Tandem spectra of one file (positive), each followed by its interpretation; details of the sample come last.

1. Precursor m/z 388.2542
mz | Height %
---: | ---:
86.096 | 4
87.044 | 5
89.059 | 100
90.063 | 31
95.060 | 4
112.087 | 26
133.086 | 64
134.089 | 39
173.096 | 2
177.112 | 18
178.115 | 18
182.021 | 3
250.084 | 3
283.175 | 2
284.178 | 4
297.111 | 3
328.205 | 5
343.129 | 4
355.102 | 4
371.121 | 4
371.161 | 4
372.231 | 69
[M+NH4]+ of C16H34O9, probably Octaethylene glycol, OCCOCCOCCOCCOCCOCCOCCOCCO. Much of the strong signal is not assigned to this ion. tR 3.3 min.

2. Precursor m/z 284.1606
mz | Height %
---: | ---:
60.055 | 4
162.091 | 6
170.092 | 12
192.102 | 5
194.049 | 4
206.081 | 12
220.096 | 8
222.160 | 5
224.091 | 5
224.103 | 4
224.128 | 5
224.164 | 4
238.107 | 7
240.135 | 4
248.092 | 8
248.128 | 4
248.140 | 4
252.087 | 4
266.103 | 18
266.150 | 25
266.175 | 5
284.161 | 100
Ion formula probably C13H22N3O4+. Another ion of the same compound would help confirm this. tR 3.1 min.
Peaks:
  162.091: C10H12NO+
  170.092: C7H12N3O2+
  192.102: C11H14NO2+ loss of C2H8N2O2
  206.081: C11H12NO3+ loss of C2H10N2O
  220.096: C12H14NO3+ loss of CH8N2O
  222.160: C12H20N3O+ loss of CH2O3
  224.091: C11H14NO4+ loss of C2H8N2
  224.103: C10H14N3O3+ loss of C3H8O
  224.128: C12H18NO3+ loss of CH4N2O
  238.107: C12H16NO4+ loss of CH6N2
  240.135: C11H18N3O3+ loss of C2H4O
  248.140: C13H18N3O2+ loss of 2 H2O
  266.150: C13H20N3O3+ loss of H2O
  284.161: C13H22N3O4+ precursor

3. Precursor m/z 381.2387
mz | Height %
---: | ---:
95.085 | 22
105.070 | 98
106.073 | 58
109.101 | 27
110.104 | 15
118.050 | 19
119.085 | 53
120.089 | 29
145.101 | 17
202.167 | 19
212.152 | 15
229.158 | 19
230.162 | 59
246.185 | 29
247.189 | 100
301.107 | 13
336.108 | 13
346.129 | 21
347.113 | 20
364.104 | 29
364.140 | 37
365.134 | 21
Ion formula probably C20H33N2O5+. Another ion of the same compound would help confirm this. tR 3.2 min.
Peaks:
  95.085: C7H11+
  105.070: C8H9+
  109.101: C8H13+
  118.050: C4H8NO3+
  119.085: C9H11+
  145.101: C11H13+
  229.158: C16H21O+
  246.185: C16H24NO+

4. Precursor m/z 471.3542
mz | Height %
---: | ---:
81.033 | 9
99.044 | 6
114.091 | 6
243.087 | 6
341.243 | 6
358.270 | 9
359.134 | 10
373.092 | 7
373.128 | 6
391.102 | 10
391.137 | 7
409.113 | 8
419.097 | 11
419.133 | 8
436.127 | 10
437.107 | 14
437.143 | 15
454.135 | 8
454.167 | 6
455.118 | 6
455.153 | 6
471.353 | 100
Ion formula probably C24H47N4O5+. This spectrum alone may not be enough to confirm it. tR 3.3 min.

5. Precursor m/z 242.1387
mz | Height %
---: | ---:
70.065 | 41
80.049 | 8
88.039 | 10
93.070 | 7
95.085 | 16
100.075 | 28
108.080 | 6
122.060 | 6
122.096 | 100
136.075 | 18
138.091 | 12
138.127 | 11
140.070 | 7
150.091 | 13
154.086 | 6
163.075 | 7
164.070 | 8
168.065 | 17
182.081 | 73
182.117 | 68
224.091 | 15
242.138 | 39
Tentatively C=C(C)C1CNC(C(=O)OC)C1CC(=O)OC (C12H19NO4, [M+H]+). tR 3.1 min.
Peaks:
  70.065: C4H8N+
  80.049: C5H6N+
  88.039: C3H6NO2+
  93.070: C7H9+
  95.085: C7H11+
  100.075: C5H10NO+
  108.080: C7H10N+
  122.060: C7H8NO+
  122.096: C8H12N+
  136.075: C8H10NO+
  138.091: C8H12NO+
  138.127: C9H16N+
  140.070: C7H10NO2+
  150.091: C9H12NO+ loss of C3H8O3
  154.086: C8H12NO2+ loss of C4H8O2
  163.075: C10H11O2+ loss of C2H9NO2
  164.070: C9H10NO2+ loss of C3H10O2
  168.065: C8H10NO3+ loss of C4H10O
  182.081: C9H12NO3+ loss of C3H8O
  182.117: C10H16NO2+ loss of C2H4O2
  242.138: C12H20NO4+ precursor
Ranked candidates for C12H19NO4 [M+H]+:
  C=C(C)C1CNC(C(=O)OC)C1CC(=O)OC: 0.55
  not listed: 0.45

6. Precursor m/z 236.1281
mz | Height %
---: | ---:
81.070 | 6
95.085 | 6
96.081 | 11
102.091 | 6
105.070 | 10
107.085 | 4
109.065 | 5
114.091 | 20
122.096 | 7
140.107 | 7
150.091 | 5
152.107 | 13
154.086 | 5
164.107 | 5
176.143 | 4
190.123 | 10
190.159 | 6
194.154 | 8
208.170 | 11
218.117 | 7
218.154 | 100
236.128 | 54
Composition C13H18NO3+; not identified further. tR 3.3 min.

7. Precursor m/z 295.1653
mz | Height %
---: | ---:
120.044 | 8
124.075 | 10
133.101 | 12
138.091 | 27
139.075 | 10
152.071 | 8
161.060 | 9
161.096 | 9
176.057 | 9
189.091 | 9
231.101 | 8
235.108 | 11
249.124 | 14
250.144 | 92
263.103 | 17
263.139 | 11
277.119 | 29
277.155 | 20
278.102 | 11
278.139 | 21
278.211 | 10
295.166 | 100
Ion formula probably C15H23N2O4+. tR 3.1 min.
Peaks:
  120.044: C7H6NO+
  124.075: C7H10NO+
  133.101: C10H13+
  138.091: C8H12NO+
  139.075: C8H11O2+
  152.071: C8H10NO2+
  161.060: C10H9O2+
  161.096: C11H13O+
  189.091: C12H13O2+
  231.101: C14H15O3+ loss of CH8N2O
  235.108: C12H15N2O3+ loss of C3H8O
  249.124: C13H17N2O3+ loss of C2H6O
  250.144: C14H20NO3+ loss of CH3NO
  263.139: C14H19N2O3+ loss of CH4O
  277.155: C15H21N2O3+ loss of H2O
  278.139: C15H20NO4+ loss of NH3
  295.166: C15H23N2O4+ precursor

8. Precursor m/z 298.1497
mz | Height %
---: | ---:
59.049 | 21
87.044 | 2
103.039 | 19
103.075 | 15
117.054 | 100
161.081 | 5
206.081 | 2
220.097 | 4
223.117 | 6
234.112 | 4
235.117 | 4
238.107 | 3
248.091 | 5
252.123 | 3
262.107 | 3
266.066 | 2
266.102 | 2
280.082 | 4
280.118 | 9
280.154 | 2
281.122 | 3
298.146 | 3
Tentatively COC(=O)COCCOCCOCCOCC(=O)O (C11H20O8, [M+NH4]+). Class: Carboxylic acids and derivatives. tR 3.3 min.
Peaks:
  59.049: C3H7O+
  103.039: C4H7O3+
  103.075: C5H11O2+
  117.054: C5H9O3+
  161.081: C7H13O4+
  223.117: C9H19O6+ loss of C2H5NO2
  235.117: C10H19O6+ loss of CH5NO2
  298.146: C11H24NO8+ precursor
Ranked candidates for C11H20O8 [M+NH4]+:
  COC(=O)COCCOCCOCCOCC(=O)O: 0.54
  not listed: 0.46

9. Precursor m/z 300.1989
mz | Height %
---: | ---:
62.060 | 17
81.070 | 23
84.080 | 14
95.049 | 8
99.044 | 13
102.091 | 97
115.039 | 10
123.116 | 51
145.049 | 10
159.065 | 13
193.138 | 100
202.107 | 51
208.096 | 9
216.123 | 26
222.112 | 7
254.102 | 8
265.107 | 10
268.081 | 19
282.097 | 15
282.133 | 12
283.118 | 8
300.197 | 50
Fragments with one fitting formula: 123.116 C9H15+, 102.091 C5H12NO+, 99.044 C5H7O2+, 95.049 C6H7O+, 84.080 C5H10N+, 81.070 C6H9+, 62.060 C2H8NO+. tR 3.2 min.

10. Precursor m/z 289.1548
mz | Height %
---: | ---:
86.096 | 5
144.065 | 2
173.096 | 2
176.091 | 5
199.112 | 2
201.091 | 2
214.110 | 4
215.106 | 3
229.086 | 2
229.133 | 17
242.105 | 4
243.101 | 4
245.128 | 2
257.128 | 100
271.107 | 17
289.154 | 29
Tentatively COC(=O)c1ccc(C)cc1C1=NC(C)(C(C)C)C(=O)N1 (C16H20N2O3, [M+H]+). tR 3.2 min.
Peaks:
  86.096: C5H12N+
  229.133: C14H17N2O+ loss of C2H4O2
  243.101: C15H15O3+ loss of CH6N2
  257.128: C15H17N2O2+ loss of CH4O
  289.154: C16H21N2O3+ precursor
Ranked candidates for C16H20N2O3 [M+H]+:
  COC(=O)c1ccc(C)cc1C1=NC(C)(C(C)C)C(=O)N1: 0.60
  Imazamethabenz methyl (meta), COC(=O)c1cc(C)ccc1C1=NC(C)(C(C)C)C(=O)N1: 0.16
  Rollipyrrole, C=CC1=C(C)C(=O)NC1(C=C1NC(=O)C(CC)=C1C)OC: 0.06
  CCC1=C(C)C(=O)NC1=Cc1[nH]c(C)c(C(=O)OC)c1C: 0.04
  not listed: 0.14

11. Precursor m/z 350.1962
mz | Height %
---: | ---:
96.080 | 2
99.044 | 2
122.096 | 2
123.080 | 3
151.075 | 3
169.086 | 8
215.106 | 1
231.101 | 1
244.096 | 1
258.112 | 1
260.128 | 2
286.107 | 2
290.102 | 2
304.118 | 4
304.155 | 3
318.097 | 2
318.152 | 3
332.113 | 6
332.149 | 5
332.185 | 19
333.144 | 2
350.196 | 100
Ion formula probably C19H28NO5+. tR 3.2 min.
Peaks:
  96.080: C6H10N+
  99.044: C5H7O2+
  122.096: C8H12N+
  123.080: C8H11O+
  151.075: C9H11O2+
  169.086: C9H13O3+
  215.106: C14H15O2+
  231.101: C14H15O3+
  260.128: C15H18NO3+ loss of C4H10O2
  304.155: C17H22NO4+ loss of C2H6O
  332.185: C19H26NO4+ loss of H2O
  350.196: C19H28NO5+ precursor
Ranked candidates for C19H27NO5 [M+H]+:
  COc1cc2c(cc1OC)C1CC(O)C(CC(C)C(=O)O)CN1CC2: 0.14
  not listed: 0.86

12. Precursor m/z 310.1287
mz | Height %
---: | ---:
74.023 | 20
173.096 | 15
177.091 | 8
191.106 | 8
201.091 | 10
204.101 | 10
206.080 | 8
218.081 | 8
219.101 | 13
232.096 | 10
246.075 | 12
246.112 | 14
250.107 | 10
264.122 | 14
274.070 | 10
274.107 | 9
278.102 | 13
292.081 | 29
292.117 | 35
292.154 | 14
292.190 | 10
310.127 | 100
Likely formula C15H19NO6 ([M+H]+, ion C15H20NO6+). tR 3.1 min.
Peaks:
  74.023: C2H4NO2+
  173.096: C12H13O+
  177.091: C11H13O2+
  191.106: C12H15O2+
  201.091: C13H13O2+
  204.101: C12H14NO2+
  206.080: C11H12NO3+
  218.081: C12H12NO3+ loss of C3H8O3
  219.101: C13H15O3+ loss of C2H5NO3
  232.096: C13H14NO3+ loss of C2H6O3
  246.075: C13H12NO4+ loss of C2H8O2
  246.112: C14H16NO3+ loss of CH2O2 + H2O
  250.107: C13H16NO4+ loss of C2H4O2
  264.122: C14H18NO4+ loss of CH2O2
  274.107: C15H16NO4+ loss of 2 H2O
  278.102: C14H16NO5+ loss of CH4O
  292.117: C15H18NO5+ loss of H2O
  310.127: C15H20NO6+ precursor

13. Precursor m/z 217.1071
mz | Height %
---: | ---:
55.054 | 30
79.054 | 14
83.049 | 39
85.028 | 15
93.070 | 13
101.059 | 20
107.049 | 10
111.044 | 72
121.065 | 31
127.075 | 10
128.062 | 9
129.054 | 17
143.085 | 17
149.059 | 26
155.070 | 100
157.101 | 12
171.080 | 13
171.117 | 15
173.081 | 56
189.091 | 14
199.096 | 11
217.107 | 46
Tentatively Lactone G (AA-DEG), O=C1CCCCC(=O)OCCOCCO1 (C10H16O5, [M+H]+). tR 3.3 min.
Peaks:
  55.054: C4H7+
  79.054: C6H7+
  83.049: C5H7O+
  85.028: C4H5O2+
  93.070: C7H9+
  101.059: C5H9O2+
  107.049: C7H7O+
  111.044: C6H7O2+
  121.065: C8H9O+ loss of C2H8O4
  127.075: C7H11O2+ loss of C3H6O3
  129.054: C6H9O3+ loss of C4H8O2
  149.059: C9H9O2+ loss of CH8O3
  155.070: C8H11O3+ loss of C2H6O2
  173.081: C8H13O4+ loss of C2H4O
  199.096: C10H15O4+ loss of H2O
  217.107: C10H17O5+ precursor
Ranked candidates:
  Lactone G (AA-DEG), O=C1CCCCC(=O)OCCOCCO1 as [M+H]+: 0.50
  bis(2-hydroxyethyl) hexanedioate, O=C(CCCCC(=O)OCCO)OCCO as [M+H-H2O]+: 0.22
  not listed: 0.28

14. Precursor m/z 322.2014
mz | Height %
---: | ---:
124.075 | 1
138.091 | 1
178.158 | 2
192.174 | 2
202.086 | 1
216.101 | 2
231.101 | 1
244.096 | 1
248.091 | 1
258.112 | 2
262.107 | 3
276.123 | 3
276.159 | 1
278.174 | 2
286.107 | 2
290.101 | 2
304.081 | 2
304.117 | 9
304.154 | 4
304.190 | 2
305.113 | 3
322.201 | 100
Ion formula probably C18H28NO4+. tR 3.1 min.

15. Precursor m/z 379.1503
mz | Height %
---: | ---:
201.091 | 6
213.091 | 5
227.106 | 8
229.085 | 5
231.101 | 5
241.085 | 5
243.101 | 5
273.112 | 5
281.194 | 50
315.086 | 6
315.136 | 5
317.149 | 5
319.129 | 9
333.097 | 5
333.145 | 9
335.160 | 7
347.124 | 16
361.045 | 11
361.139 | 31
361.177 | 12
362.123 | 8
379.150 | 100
Ion formula probably C18H23N2O7+. tR 3.2 min.
Peaks:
  201.091: C13H13O2+
  213.091: C14H13O2+
  227.106: C15H15O2+
  229.085: C14H13O3+
  231.101: C14H15O3+
  241.085: C15H13O3+
  243.101: C15H15O3+
  273.112: C16H17O4+
  315.086: C17H15O6+ loss of CH8N2O
  317.149: C17H21N2O4+ loss of CH2O3
  319.129: C16H19N2O5+ loss of C2H4O2
  335.160: C17H23N2O5+ loss of CO2
  347.124: C17H19N2O6+ loss of CH4O
  361.139: C18H21N2O6+ loss of H2O
  362.123: C18H20NO7+ loss of NH3
  379.150: C18H23N2O7+ precursor

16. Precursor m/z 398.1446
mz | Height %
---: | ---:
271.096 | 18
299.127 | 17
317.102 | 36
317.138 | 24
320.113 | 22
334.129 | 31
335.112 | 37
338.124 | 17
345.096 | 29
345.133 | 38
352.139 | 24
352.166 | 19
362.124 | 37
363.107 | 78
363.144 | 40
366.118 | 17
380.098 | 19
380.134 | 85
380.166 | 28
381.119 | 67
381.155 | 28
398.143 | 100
Ion formula probably C18H24NO9+. tR 3.2 min.
Peaks:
  271.096: C16H15O4+
  317.102: C17H17O6+ loss of CH7NO3
  320.113: C16H18NO6+ loss of C2H6O3
  334.129: C17H20NO6+ loss of CH2O2 + H2O
  335.112: C17H19O7+ loss of CH5NO2
  345.096: C18H17O7+ loss of 2 H2O + NH3
  352.139: C17H22NO7+ loss of CH2O2
  363.107: C18H19O8+ loss of H2O + NH3
  366.118: C17H20NO8+ loss of CH4O
  380.134: C18H22NO8+ loss of H2O
  398.143: C18H24NO9+ precursor

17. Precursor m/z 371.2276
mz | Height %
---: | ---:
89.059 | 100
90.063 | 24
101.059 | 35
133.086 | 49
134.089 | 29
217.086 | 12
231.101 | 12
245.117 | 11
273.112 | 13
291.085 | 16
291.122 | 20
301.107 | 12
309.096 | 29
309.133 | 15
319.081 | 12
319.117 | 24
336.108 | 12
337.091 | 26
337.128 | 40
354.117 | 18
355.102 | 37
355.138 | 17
Ion formula probably C16H35O9+. Much of the strong signal is not assigned to this ion. tR 3.3 min.

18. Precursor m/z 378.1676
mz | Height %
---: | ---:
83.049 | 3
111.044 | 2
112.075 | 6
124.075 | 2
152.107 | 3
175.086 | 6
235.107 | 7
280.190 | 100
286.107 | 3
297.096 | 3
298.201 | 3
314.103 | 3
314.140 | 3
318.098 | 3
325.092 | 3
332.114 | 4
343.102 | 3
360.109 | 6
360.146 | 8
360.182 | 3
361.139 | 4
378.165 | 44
Losses from the precursor: H3PO4 to 280.190. Fragments with one fitting formula: 112.075 C6H10NO+. tR 3.2 min.

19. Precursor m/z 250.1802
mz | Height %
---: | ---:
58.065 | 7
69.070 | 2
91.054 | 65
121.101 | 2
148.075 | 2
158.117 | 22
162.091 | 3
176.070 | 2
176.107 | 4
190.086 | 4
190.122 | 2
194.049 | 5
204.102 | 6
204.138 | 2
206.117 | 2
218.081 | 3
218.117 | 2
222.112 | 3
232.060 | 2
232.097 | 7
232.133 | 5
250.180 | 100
Composition C15H24NO2+; not identified further. This scan alone may not settle the call. tR 3.1 min.
Peaks:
  58.065: C3H8N+
  91.054: C7H7+
  158.117: C8H16NO2+ loss of C7H8
  162.091: C10H12NO+ loss of C5H12O
  176.107: C11H14NO+ loss of C4H10O
  250.180: C15H24NO2+ precursor
Ranked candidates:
  C[N+](C)(CCCCCC(=O)O)Cc1ccccc1 as [M]+ (in silico): 0.08
  8-(benzylamino)octanoic acid, O=C(O)CCCCCCCNCc1ccccc1 as [M+H]+: 0.03
  not listed: 0.89

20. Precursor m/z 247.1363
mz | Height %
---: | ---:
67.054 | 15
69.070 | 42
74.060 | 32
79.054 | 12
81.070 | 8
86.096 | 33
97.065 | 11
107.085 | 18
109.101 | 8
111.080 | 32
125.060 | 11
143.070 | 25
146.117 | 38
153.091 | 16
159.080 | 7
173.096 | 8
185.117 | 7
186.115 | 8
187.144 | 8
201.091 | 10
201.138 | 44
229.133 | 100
Fragments with one fitting formula: 143.070 C7H11O3+, 111.080 C7H11O+, 109.101 C8H13+, 97.065 C6H9O+, 81.070 C6H9+, 74.060 C3H8NO+, 69.070 C5H9+, 67.054 C5H7+. tR 3.1 min.

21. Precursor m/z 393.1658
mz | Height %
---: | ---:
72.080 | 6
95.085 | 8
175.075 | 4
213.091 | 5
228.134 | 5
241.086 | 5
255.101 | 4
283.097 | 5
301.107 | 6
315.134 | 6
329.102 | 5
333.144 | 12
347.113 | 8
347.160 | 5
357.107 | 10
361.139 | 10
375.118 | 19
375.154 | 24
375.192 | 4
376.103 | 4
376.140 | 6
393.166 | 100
Ion formula probably C19H25N2O7+. This scan alone may not settle the call. tR 3.3 min.
Peaks:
  72.080: C4H10N+
  95.085: C7H11+
  175.075: C11H11O2+
  213.091: C14H13O2+
  241.086: C15H13O3+
  255.101: C16H15O3+
  283.097: C17H15O4+
  301.107: C17H17O5+ loss of C2H8N2O2
  315.134: C17H19N2O4+ loss of C2H6O3
  329.102: C18H17O6+ loss of CH8N2O
  333.144: C17H21N2O5+ loss of C2H4O2
  347.160: C18H23N2O5+ loss of CH2O2
  361.139: C18H21N2O6+ loss of CH4O
  375.154: C19H23N2O6+ loss of H2O
  393.166: C19H25N2O7+ precursor

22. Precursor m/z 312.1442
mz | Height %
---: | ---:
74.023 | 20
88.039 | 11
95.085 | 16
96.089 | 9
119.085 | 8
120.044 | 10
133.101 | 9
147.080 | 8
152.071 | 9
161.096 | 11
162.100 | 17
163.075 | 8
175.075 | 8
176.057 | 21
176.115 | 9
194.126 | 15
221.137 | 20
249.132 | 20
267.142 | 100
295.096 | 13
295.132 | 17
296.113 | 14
Likely formula C15H21NO6 ([M+H]+, ion C15H22NO6+). Much of the strong signal is not assigned to this ion. tR 3.1 min.

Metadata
MS platform: Orbitrap Fusion Lumos
Study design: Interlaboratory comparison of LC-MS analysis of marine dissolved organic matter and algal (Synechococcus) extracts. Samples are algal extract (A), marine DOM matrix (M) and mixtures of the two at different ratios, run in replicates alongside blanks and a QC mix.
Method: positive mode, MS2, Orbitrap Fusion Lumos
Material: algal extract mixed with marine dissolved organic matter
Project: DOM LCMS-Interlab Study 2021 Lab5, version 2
